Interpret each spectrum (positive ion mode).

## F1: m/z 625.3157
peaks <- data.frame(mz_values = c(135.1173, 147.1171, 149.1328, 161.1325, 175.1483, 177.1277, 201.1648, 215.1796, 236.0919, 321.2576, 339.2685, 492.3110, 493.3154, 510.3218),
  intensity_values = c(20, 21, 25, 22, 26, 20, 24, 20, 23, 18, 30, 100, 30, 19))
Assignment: Ion C31H49N2O9S+, likely [M+NH4]+ of C31H45NO9S; structure open. Likely class: Steroids and steroid derivatives. It comes off at 4.6 min.
Candidates for C31H45NO9S [M+NH4]+, with the chance of each: CC(CCC(=O)Nc1ccc(O)c(C(=O)O)c1)C1CCC2C3C(O)CC4CC(OS(=O)(=O)O)CCC4(C)C3CCC12C (in silico), p=12%; CC(CCC(=O)Nc1ccc(O)c(C(=O)O)c1)C1CCC2C3C(OS(=O)(=O)O)CC4CC(O)CCC4(C)C3CCC12C (in silico), p=3%; something else, p=85%
Peaks: 339.2685: C24H35O+; 236.0919: C12H14NO4+; 215.1796: C16H23+; 201.1648: C15H21+; 177.1277: C12H17O+; 175.1483: C13H19+; 161.1325: C12H17+; 149.1328: C11H17+; 147.1171: C11H15+; 135.1173: C10H15+

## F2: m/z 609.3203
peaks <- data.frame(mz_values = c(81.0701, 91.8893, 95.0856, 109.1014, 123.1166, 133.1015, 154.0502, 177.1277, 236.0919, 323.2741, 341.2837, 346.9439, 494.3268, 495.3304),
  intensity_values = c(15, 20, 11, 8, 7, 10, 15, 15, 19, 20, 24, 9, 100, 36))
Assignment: Small ions: 154.0502 C7H8NO3+, 133.1015 C10H13+, 123.1166 C9H15+, 109.1014 C8H13+, 95.0856 C7H11+, 81.0701 C6H9+. It comes off at 5.1 min.

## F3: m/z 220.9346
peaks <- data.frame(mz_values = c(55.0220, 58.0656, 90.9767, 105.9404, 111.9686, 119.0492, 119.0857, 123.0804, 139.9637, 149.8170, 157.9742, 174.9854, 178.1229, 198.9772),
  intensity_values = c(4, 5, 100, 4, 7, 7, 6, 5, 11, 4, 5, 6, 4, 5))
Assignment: Likely inorganic or metal-containing ion. It comes off at 4.6 min.

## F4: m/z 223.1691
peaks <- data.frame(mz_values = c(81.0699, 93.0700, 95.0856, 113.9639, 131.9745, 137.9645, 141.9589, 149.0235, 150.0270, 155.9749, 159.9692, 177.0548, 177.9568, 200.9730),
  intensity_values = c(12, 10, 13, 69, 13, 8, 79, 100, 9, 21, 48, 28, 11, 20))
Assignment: Tentative composition C14H23O2+. A better scan would help confirm this. Some main peaks are unassigned, so the spectrum may be mixed. It comes off at 4.4 min.

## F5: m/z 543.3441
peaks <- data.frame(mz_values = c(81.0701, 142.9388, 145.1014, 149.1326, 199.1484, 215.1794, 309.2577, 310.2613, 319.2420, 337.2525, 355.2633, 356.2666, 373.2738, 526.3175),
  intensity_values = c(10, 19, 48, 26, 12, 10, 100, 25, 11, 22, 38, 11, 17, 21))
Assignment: Tentative composition C31H47N2O6+. It comes off at 4.8 min.
Candidates for C31H43NO6 [M+NH4]+, with the chance of each: Cc1ccc(OC(=O)CCC(C)C2CCC3C4CCC5CC(O)CCC5(C)C4CC(=O)C23C)c([N+](=O)[O-])c1 (in silico), p=6%; CC(CCC(=O)Nc1ccc(O)c(C(=O)O)c1)C1CCC2C3CCC4CC(O)CCC4(C)C3CC(=O)C12C (in silico), p=4%; something else, p=90%
Peaks: 526.3175: C31H44NO6+ (NH3 lost); 373.2738: C24H37O3+; 355.2633: C24H35O2+; 337.2525: C24H33O+; 319.2420: C24H31+; 309.2577: C23H33+; 215.1794: C16H23+; 199.1484: C15H19+; 149.1326: C11H17+; 145.1014: C11H13+; 81.0701: C6H9+

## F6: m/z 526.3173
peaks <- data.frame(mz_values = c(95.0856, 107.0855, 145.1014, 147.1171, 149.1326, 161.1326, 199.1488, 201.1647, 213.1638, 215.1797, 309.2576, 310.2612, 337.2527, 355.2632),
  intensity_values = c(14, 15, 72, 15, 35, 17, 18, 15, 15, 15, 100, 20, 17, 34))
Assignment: Candidate ion formulas, none certain: C31H44NO6+ (95% of fragment height). Under C31H44NO6+: fragment formulas: 355.2632 C24H35O2+, 337.2527 C24H33O+, 309.2576 C23H33+, 215.1797 C16H23+, 213.1638 C16H21+, 201.1647 C15H21+, 199.1488 C15H19+, 161.1326 C12H17+, 149.1326 C11H17+, 147.1171 C11H15+, 145.1014 C11H13+, 107.0855 C8H11+, 95.0856 C7H11+. It comes off at 4.9 min.

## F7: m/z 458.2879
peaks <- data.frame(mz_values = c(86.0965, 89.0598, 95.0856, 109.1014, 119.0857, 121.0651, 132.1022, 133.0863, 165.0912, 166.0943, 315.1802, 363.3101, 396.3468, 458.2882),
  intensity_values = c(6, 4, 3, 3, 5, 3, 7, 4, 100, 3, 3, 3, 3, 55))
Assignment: Tentative composition C25H41NNaO5+. This ion alone may not settle the call. It comes off at 6.0 min.
Peaks: 458.2882: C25H41NNaO5+ precursor; 165.0912: C10H13O2+; 132.1022: C6H14NO2+; 119.0857: C9H11+; 86.0965: C5H12N+

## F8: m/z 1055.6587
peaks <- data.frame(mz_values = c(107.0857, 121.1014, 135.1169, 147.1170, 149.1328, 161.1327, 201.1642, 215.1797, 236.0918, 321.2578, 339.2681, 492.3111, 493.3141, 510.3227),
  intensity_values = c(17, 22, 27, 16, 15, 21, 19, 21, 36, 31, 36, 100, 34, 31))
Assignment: Tentative composition C62H91N2O12+. Likely class: Steroids and steroid derivatives. It comes off at 5.1 min.
Peaks: 510.3227: C31H44NO5+; 492.3111: C31H42NO4+; 339.2681: C24H35O+; 321.2578: C24H33+; 236.0918: C12H14NO4+; 215.1797: C16H23+; 201.1642: C15H21+; 161.1327: C12H17+; 149.1328: C11H17+; 147.1170: C11H15+; 135.1169: C10H15+; 121.1014: C9H13+; 107.0857: C8H11+

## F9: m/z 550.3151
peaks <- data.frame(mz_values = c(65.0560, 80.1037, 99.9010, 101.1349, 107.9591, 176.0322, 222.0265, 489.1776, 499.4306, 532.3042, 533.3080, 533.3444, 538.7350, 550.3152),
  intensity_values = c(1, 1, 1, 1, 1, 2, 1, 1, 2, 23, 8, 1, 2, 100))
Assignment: Ion C31H45NNaO6+, likely [M+Na]+ of C31H45NO6; structure open. Likely class: Steroids and steroid derivatives. This ion alone may not settle the call. It comes off at 5.1 min.
Peaks: 550.3152: C31H45NNaO6+ precursor; 532.3042: C31H43NNaO5+ (H2O lost); 176.0322: C7H7NNaO3+

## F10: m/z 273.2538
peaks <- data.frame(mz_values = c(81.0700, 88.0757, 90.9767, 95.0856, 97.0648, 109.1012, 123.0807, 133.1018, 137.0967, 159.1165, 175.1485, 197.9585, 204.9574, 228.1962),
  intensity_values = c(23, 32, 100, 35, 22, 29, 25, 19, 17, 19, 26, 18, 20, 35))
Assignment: Losses from the precursor: C2H7N to 228.1962. Small ions: 109.1012 C8H13+, 95.0856 C7H11+, 88.0757 C4H10NO+, 81.0700 C6H9+. It comes off at 4.7 min.

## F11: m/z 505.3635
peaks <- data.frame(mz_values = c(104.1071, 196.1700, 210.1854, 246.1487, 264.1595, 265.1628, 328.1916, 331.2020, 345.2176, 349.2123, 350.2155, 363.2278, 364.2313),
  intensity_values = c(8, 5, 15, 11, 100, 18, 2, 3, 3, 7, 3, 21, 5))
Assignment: Candidate ion formulas, none certain: C29H49N2O5+ (74% of fragment height). Under C29H49N2O5+: fragments: 363.2278 C20H31N2O4+, 349.2123 C19H29N2O4+, 264.1595 C15H22NO3+, 246.1487 C15H20NO2+, 210.1854 C13H24NO+, 196.1700 C12H22NO+, 104.1071 C5H14NO+. It comes off at 5.2 min.

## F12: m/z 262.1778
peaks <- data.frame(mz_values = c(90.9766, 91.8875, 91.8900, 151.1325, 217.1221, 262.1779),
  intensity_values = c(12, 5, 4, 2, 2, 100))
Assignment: Likely inorganic or metal-containing ion. A better scan would help confirm this. It comes off at 4.4 min.

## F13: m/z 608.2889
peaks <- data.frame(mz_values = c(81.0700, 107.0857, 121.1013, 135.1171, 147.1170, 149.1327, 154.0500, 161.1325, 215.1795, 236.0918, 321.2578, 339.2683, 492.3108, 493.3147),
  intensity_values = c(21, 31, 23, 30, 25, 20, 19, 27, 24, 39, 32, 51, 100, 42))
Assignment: Ion C31H46NO9S+, likely [M+H]+ of C31H45NO9S; structure open. It comes off at 4.6 min.
Candidates for C31H45NO9S [M+H]+, with the chance of each: CC(CCC(=O)Nc1ccc(O)c(C(=O)O)c1)C1CCC2C3CCC4CC(OS(=O)(=O)O)CCC4(C)C3CC(O)C12C (in silico), p=21%; something else, p=79%
Peaks: 339.2683: C24H35O+; 321.2578: C24H33+; 236.0918: C12H14NO4+; 215.1795: C16H23+; 161.1325: C12H17+; 154.0500: C7H8NO3+; 149.1327: C11H17+; 147.1170: C11H15+; 135.1171: C10H15+; 121.1013: C9H13+; 107.0857: C8H11+; 81.0700: C6H9+

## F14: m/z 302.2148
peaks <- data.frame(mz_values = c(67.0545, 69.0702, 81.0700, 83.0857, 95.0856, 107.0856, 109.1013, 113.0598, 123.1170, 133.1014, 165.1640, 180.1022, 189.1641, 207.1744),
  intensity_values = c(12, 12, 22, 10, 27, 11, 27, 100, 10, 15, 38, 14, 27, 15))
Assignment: Tentative composition C16H32NO2S+. This spectrum alone may not be enough to confirm it. It comes off at 4.3 min.
Peaks: 207.1744: C14H23O+ (C2H9NOS lost); 189.1641: C14H21+; 165.1640: C12H21+; 133.1014: C10H13+; 123.1170: C9H15+; 113.0598: C6H9O2+; 109.1013: C8H13+; 107.0856: C8H11+; 95.0856: C7H11+; 83.0857: C6H11+; 81.0700: C6H9+; 69.0702: C5H9+; 67.0545: C5H7+

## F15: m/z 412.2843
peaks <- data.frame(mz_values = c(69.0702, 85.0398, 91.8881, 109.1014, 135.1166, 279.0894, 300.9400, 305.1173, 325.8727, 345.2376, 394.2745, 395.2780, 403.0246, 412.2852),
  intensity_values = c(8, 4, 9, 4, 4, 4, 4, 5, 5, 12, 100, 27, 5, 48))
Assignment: Ion C26H38NO3+, likely [M+H]+ of C26H37NO3; structure open. It comes off at 6.3 min.
Candidates for C26H37NO3 [M+H]+, with the chance of each: Dysolenticin J, CC1(C)C(O)CCC2(C)C3CCC4(C)C(C5=CC(=O)NC5=O)CCC4(C)C3=CCC12, p=39%; C=C1CCCC2(C)CC3OC(=O)C(CN(CC)CC(C)(O)c4ccccc4)C3CC12, p=14%; something else, p=47%
Peaks: 412.2852: C26H38NO3+ precursor; 394.2745: C26H36NO2+ (H2O lost); 135.1166: C10H15+; 109.1014: C8H13+; 69.0702: C5H9+

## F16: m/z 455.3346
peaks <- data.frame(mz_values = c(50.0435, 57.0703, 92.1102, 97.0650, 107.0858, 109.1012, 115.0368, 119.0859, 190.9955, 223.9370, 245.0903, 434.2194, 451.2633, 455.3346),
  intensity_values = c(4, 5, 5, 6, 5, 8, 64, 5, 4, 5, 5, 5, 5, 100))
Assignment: Tentative composition C24H48NaO6+. It comes off at 6.0 min.
Peaks: 455.3346: C24H48NaO6+ precursor; 119.0859: C9H11+; 115.0368: C3H8NaO3+; 109.1012: C8H13+; 107.0858: C8H11+; 97.0650: C6H9O+; 57.0703: C4H9+

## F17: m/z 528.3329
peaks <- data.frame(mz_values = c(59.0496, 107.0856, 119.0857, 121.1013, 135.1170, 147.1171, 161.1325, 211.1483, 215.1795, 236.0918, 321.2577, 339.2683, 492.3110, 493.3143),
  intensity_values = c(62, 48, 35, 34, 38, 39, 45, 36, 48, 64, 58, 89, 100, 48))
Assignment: Ion C31H46NO6+, likely [M+H]+ of C31H45NO6; structure open. Likely class: Steroids and steroid derivatives. It comes off at 4.6 min.
Candidates for C31H45NO6 [M+H]+, with the chance of each: CC(CCC(=O)Nc1ccc(O)c(C(=O)O)c1)C1CCC2C3CCC4CC(O)CCC4(C)C3CC(O)C12C (in silico), p=15%; CC(CCC(=O)Nc1ccc(O)c(C(=O)O)c1)C1CCC2C3C(O)CC4CC(O)CCC4(C)C3CCC12C, p=6%; something else, p=79%
Peaks: 492.3110: C31H42NO4+ (2 H2O lost); 339.2683: C24H35O+; 321.2577: C24H33+; 236.0918: C12H14NO4+; 215.1795: C16H23+; 211.1483: C16H19+; 161.1325: C12H17+; 147.1171: C11H15+; 135.1170: C10H15+; 121.1013: C9H13+; 119.0857: C9H11+; 107.0856: C8H11+; 59.0496: C3H7O+

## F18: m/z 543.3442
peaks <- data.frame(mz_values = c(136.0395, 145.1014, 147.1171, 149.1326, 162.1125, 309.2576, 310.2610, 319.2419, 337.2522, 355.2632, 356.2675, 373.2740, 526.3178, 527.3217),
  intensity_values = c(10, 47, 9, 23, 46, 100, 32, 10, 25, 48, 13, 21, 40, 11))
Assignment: Tentative composition C31H47N2O6+. It comes off at 4.4 min.
Candidates for C31H43NO6 [M+NH4]+, with the chance of each: Cc1ccc(OC(=O)CCC(C)C2CCC3C4CCC5CC(O)CCC5(C)C4CC(=O)C23C)c([N+](=O)[O-])c1 (in silico), p=6%; CC(CCC(=O)Nc1ccc(O)c(C(=O)O)c1)C1CCC2C3CCC4CC(O)CCC4(C)C3CC(=O)C12C (in silico), p=4%; something else, p=90%
Peaks: 526.3178: C31H44NO6+ (NH3 lost); 373.2740: C24H37O3+; 355.2632: C24H35O2+; 337.2522: C24H33O+; 319.2419: C24H31+; 309.2576: C23H33+; 162.1125: C7H16NO3+; 149.1326: C11H17+; 147.1171: C11H15+; 145.1014: C11H13+; 136.0395: C7H6NO2+

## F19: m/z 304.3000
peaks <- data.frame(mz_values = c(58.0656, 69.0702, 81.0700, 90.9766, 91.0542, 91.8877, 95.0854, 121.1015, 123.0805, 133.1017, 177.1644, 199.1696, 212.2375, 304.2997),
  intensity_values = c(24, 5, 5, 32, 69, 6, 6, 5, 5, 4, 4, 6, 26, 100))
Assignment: [M]+ of C21H38N; probably Benzododecinium, CCCCCCCCCCCC[N+](C)(C)Cc1ccccc1 or a near isomer. Likely class: Benzene and substituted derivatives. It comes off at 5.0 min.
Candidates for C21H38N [M]+, with the chance of each: Benzododecinium, CCCCCCCCCCCC[N+](C)(C)Cc1ccccc1, p=85%; something else, p=15%
Peaks: 304.2997: C21H38N+ precursor; 212.2375: C14H30N+ (C7H8 lost); 177.1644: C13H21+; 133.1017: C10H13+; 121.1015: C9H13+; 95.0854: C7H11+; 91.0542: C7H7+; 81.0700: C6H9+; 69.0702: C5H9+; 58.0656: C3H8N+

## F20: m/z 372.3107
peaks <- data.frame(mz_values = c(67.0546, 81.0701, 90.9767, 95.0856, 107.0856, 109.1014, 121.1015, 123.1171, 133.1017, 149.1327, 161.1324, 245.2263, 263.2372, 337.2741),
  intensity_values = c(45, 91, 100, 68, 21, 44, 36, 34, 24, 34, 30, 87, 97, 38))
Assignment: Tentatively the lipid MG 18:2 (C21H38O4, [M+NH4]+). It comes off at 6.3 min.
Peaks: 337.2741: C21H37O3+ (H2O + NH3 lost); 263.2372: C18H31O+; 245.2263: C18H29+; 161.1324: C12H17+; 149.1327: C11H17+; 133.1017: C10H13+; 123.1171: C9H15+; 121.1015: C9H13+; 109.1014: C8H13+; 107.0856: C8H11+; 95.0856: C7H11+; 81.0701: C6H9+; 67.0546: C5H7+

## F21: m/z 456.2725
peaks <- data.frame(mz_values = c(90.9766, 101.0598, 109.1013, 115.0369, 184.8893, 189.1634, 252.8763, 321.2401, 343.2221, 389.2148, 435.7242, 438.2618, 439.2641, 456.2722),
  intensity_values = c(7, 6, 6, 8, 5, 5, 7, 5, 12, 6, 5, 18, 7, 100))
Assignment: Ion formula C25H39NNaO5+; adduct and structure open. This ion alone may not settle the call. It comes off at 6.1 min.

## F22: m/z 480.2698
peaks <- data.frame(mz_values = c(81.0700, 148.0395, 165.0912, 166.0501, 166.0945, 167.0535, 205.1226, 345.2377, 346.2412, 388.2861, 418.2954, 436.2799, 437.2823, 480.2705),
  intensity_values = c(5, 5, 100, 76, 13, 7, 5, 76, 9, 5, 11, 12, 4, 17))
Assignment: Losses from the precursor: CO2 to 436.2799. Small ions: 81.0700 C6H9+. It comes off at 6.0 min.

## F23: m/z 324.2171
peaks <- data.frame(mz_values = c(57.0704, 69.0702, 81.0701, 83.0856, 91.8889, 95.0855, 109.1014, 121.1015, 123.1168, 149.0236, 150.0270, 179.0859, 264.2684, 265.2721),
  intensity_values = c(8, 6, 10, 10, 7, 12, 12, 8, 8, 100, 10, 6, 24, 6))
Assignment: Tentative composition C18H30NO4+. It comes off at 5.8 min.
Peaks: 149.0236: C8H5O3+; 123.1168: C9H15+; 121.1015: C9H13+; 109.1014: C8H13+; 95.0855: C7H11+; 83.0856: C6H11+; 81.0701: C6H9+; 69.0702: C5H9+; 57.0704: C4H9+

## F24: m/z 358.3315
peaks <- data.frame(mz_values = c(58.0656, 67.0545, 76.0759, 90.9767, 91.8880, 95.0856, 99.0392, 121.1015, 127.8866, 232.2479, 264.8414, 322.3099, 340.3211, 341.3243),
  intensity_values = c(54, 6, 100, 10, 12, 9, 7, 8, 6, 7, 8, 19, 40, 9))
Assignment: Tentatively 12-hydroxy-N-(2-hydroxypropyl)octadecanamide, CCCCCCC(O)CCCCCCCCCCC(=O)NCC(C)O or a related isomer (C21H43NO3, [M+H]+). Likely class: Fatty Acyls. It comes off at 5.4 min.
Candidates for C21H43NO3 [M+H]+, with the chance of each: 12-hydroxy-N-(2-hydroxypropyl)octadecanamide, CCCCCCC(O)CCCCCCCCCCC(=O)NCC(C)O, p=53%; 12-hydroxy-N-(3-hydroxypropyl)octadecanamide, CCCCCCC(O)CCCCCCCCCCC(=O)NCCCO, p=6%; something else, p=41%
Peaks: 340.3211: C21H42NO2+ (H2O lost); 322.3099: C21H40NO+ (2 H2O lost); 121.1015: C9H13+; 95.0856: C7H11+; 76.0759: C3H10NO+; 67.0545: C5H7+; 58.0656: C3H8N+

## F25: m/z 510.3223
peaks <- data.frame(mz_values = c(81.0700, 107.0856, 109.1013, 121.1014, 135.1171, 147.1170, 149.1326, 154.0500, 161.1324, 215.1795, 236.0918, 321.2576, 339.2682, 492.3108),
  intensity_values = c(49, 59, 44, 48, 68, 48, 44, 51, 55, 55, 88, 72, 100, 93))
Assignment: Tentative composition C31H44NO5+. It comes off at 5.1 min.
Peaks: 492.3108: C31H42NO4+ (H2O lost); 339.2682: C24H35O+; 321.2576: C24H33+; 236.0918: C12H14NO4+; 215.1795: C16H23+; 161.1324: C12H17+; 154.0500: C7H8NO3+; 149.1326: C11H17+; 147.1170: C11H15+; 135.1171: C10H15+; 121.1014: C9H13+; 109.1013: C8H13+; 107.0856: C8H11+; 81.0700: C6H9+

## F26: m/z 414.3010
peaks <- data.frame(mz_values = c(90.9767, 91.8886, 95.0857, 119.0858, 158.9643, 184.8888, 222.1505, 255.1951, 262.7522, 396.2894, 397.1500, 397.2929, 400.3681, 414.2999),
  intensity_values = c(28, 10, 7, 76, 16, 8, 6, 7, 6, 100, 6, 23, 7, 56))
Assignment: Tentative composition C26H40NO3+. It comes off at 6.8 min.
Peaks: 414.2999: C26H40NO3+ precursor; 396.2894: C26H38NO2+ (H2O lost); 255.1951: C15H27O3+; 119.0858: C9H11+; 95.0857: C7H11+

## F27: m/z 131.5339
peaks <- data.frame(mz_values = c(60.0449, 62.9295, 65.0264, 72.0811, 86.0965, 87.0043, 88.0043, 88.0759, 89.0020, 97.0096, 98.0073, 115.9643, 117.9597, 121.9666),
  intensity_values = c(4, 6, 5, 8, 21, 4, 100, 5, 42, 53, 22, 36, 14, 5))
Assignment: Not annotated. It comes off at 6.8 min.

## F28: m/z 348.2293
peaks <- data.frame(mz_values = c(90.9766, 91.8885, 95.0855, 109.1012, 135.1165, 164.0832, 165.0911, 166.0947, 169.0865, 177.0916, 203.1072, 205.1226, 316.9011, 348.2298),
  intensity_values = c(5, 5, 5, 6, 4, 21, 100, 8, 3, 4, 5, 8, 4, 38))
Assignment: Candidate ion formulas, none certain: C19H30N3O3+ (66% of fragment height). Small ions: 109.1012 C8H13+, 95.0855 C7H11+. It comes off at 5.3 min.

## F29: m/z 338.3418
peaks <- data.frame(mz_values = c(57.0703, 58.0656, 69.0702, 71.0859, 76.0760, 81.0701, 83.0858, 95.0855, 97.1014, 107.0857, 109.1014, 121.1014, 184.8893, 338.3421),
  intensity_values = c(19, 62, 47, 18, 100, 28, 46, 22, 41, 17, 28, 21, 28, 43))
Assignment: Tentatively the lipid FA 22:1 amide (C22H43NO, [M+H]+). It comes off at 6.5 min.
Peaks: 338.3421: C22H44NO+ precursor; 121.1014: C9H13+; 109.1014: C8H13+; 107.0857: C8H11+; 97.1014: C7H13+; 95.0855: C7H11+; 83.0858: C6H11+; 81.0701: C6H9+; 76.0760: C3H10NO+; 71.0859: C5H11+; 69.0702: C5H9+; 58.0656: C3H8N+; 57.0703: C4H9+
